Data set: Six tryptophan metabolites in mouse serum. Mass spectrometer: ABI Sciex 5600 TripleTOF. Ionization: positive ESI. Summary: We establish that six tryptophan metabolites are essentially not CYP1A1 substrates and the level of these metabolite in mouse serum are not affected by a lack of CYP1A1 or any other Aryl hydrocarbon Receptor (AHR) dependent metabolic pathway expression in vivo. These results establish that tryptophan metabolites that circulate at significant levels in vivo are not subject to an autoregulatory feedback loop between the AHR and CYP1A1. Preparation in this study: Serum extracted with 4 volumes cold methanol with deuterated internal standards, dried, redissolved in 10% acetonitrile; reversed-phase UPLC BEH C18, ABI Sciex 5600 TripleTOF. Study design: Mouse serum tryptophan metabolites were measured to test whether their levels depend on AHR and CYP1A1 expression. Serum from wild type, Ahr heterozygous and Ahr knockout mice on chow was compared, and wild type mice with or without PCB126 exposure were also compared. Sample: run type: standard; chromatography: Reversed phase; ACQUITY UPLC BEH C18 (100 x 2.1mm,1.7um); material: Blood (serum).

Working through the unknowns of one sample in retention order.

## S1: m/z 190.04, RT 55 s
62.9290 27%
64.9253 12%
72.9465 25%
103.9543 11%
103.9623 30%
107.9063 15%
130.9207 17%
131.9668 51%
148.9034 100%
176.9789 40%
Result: Likely inorganic or metal-containing ion. A better scan would help confirm this.

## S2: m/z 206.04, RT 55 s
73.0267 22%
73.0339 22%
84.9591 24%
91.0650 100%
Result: Likely inorganic or metal-containing ion. A better scan would help confirm this.

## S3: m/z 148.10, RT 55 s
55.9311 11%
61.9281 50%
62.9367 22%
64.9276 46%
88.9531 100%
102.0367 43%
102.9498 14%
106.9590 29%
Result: Likely inorganic or metal-containing ion. A better scan would help confirm this.

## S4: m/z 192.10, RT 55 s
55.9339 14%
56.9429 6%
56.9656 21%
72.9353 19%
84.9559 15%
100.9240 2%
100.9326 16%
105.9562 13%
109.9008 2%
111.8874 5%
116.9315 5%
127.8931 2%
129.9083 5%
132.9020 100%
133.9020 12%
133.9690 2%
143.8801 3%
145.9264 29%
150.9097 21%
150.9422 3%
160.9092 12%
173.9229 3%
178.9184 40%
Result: Likely inorganic or metal-containing ion.

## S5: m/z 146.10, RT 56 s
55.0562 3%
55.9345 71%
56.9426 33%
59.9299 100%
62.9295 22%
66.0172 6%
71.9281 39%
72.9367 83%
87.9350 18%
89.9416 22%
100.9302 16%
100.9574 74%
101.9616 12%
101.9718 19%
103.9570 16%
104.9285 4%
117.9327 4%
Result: Likely inorganic or metal-containing ion.

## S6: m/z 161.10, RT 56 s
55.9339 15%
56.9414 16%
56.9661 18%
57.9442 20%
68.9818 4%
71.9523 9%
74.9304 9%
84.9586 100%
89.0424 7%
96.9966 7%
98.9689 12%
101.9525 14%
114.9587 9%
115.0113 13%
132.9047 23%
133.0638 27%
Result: Likely inorganic or metal-containing ion. A better scan would help confirm this.

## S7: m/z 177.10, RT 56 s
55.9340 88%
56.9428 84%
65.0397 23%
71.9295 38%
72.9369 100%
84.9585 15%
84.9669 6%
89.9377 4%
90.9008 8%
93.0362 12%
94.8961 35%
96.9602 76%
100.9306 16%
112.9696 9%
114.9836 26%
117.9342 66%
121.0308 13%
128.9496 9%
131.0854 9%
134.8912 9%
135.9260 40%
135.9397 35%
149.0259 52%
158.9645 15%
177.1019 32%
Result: Likely inorganic or metal-containing ion.

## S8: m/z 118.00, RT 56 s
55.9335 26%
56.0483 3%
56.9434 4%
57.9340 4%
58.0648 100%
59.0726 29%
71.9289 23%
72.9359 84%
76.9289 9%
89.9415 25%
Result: Likely inorganic or metal-containing ion.
